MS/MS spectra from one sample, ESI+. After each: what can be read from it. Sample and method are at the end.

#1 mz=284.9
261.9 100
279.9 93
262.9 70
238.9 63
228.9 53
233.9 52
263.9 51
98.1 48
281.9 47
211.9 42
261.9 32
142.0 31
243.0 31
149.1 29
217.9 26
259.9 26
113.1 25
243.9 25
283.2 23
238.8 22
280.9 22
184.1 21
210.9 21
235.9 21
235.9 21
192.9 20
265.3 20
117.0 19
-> Reads as inorganic or metal-containing ion. This scan alone may not settle the call. RT 10.2 min.

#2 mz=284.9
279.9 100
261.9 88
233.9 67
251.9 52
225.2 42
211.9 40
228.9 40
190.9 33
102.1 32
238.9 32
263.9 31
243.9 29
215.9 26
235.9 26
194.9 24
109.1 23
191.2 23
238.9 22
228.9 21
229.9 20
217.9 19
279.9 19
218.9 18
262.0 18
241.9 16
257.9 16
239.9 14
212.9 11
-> Reads as inorganic or metal-containing ion. This scan alone may not settle the call. RT 10.2 min.

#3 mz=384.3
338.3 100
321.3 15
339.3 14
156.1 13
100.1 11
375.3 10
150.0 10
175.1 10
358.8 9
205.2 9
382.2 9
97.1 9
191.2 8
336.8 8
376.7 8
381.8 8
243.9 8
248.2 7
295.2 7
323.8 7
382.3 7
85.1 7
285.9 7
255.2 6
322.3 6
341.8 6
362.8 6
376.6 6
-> Composition C23H46NO3+; not identified further. This scan alone may not settle the call. RT 10.3 min.

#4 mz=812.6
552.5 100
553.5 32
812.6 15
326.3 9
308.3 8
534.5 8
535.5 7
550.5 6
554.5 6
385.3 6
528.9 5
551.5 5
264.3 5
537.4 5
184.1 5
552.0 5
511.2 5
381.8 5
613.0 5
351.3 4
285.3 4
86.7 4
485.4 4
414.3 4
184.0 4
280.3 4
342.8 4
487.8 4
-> Likely formula C41H82NO12P ([M+H]+, ion C41H83NO12P+). This scan alone may not settle the call. RT 10.6 min.

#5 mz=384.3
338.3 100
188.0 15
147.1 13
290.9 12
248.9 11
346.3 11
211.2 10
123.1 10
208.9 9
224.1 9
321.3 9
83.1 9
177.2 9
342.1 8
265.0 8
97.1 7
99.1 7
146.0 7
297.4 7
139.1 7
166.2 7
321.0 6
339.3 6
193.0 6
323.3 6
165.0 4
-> Composition C23H46NO3+; not identified further. This scan alone may not settle the call. RT 10.2 min.

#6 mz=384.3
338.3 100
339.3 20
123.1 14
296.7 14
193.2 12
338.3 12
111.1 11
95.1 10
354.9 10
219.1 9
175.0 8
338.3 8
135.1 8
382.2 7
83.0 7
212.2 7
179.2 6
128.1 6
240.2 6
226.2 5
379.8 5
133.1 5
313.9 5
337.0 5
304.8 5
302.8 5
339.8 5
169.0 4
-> Composition C23H46NO3+; not identified further. This scan alone may not settle the call. RT 10.3 min.

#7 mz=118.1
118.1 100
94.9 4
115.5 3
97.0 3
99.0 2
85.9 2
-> Tentative composition C5H12NO2+. This scan alone may not settle the call. RT 10.5 min.

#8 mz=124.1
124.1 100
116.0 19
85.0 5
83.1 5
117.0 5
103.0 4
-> Tentative composition C6H10N3+. This scan alone may not settle the call. RT 11.0 min.

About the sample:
MS platform: maXis
Sample: run type: blank
Data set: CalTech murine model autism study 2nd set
